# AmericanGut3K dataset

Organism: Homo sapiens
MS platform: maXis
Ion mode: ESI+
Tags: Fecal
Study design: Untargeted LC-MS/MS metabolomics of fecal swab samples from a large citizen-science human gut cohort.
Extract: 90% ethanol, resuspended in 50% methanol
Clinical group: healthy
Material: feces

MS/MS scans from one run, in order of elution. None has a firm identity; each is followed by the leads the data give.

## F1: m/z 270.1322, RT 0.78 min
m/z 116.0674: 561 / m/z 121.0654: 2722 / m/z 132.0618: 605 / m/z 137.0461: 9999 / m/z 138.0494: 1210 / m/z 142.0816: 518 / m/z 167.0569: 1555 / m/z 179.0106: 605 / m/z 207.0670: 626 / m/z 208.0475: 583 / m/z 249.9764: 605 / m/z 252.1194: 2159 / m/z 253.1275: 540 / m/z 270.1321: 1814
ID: By mass alone: 121.0654 C8H9O+. Ranked ion formulas (unconfirmed): C13H20NO5+ (score 0.47, explains 31%). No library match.

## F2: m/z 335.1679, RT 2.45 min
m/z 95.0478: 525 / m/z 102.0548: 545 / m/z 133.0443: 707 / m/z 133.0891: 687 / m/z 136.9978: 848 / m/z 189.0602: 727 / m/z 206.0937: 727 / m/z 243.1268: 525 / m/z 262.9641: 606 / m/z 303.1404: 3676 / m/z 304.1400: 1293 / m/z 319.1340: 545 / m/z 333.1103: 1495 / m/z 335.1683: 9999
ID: Mass differences fit CH4O to 303.1404. By mass alone: 102.0548 C4H8NO2+. No formula scored well. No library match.

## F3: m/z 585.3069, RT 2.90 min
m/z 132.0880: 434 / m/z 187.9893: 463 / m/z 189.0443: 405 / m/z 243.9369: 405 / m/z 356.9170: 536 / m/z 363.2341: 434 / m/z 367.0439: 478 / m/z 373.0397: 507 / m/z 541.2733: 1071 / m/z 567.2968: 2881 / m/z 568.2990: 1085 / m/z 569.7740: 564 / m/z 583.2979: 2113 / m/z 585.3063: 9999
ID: Mass differences fit H2O to 567.2968. No formula scored well. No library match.

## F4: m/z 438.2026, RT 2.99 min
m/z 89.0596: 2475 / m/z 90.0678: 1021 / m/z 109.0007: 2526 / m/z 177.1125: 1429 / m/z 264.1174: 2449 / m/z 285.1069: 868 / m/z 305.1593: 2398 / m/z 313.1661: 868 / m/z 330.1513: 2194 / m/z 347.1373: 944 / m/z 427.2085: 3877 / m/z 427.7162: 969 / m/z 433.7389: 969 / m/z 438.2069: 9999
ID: Mass differences fit C3H9NO2 to 347.1373. By mass alone: 89.0596 C4H9O2+. Commonly read as 89.0596 (polyethylene glycol unit), though other structures fit. No formula scored well. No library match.

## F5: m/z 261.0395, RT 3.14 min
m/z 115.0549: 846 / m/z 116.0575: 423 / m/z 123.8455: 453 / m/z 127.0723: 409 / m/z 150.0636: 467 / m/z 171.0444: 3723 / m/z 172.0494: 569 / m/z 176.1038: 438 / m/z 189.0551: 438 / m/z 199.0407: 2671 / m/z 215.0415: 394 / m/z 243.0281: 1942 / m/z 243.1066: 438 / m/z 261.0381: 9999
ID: Ion C13H9O6+, likely [M+H]+ of C13H8O6; structure open.
Assigned peaks: m/z 115.0549 C9H7+ | m/z 171.0444 C11H7O2+ (C2H2O4 lost) | m/z 189.0551 C11H9O3+ (C2O3 lost) | m/z 243.0281 C13H7O5+ (H2O lost) | m/z 261.0381 C13H9O6+ precursor

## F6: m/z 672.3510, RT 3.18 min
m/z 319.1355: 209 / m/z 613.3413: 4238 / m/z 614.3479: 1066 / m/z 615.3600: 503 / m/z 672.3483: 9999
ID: Tentative composition C38H51NNaO8+.
Assigned peaks: m/z 319.1355 C12H24NaO8+ | m/z 613.3413 C38H47NO6+• | m/z 672.3483 C38H51NNaO8+ precursor

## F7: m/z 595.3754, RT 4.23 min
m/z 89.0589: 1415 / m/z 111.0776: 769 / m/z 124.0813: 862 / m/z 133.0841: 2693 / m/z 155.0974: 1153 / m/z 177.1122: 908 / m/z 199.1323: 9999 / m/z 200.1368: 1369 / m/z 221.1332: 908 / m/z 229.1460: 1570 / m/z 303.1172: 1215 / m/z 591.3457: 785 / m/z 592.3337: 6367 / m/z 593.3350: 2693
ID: By mass alone: 89.0589 C4H9O2+. No formula scored well. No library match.

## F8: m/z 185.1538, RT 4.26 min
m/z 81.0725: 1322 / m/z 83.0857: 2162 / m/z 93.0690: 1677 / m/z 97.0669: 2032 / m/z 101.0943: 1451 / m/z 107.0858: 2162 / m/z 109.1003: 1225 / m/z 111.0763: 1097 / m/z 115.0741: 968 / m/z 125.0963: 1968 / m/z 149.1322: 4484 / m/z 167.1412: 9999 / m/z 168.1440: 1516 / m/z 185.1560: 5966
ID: Mass differences fit 2 H2O to 149.1322. By mass alone: 125.0963 C8H13O+, 109.1003 C8H13+, 83.0857 C6H11+. No formula scored well. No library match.

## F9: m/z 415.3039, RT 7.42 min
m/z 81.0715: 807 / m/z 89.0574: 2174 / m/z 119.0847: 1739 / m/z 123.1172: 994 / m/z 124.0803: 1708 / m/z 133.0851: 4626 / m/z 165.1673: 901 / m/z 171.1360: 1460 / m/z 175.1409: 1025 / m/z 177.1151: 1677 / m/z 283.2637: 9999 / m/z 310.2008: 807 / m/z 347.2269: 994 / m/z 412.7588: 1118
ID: By mass alone: 123.1172 C9H15+, 119.0847 C9H11+. Ranked ion formulas (unconfirmed): C23H43O6+ (score 0.12, explains 35%). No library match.
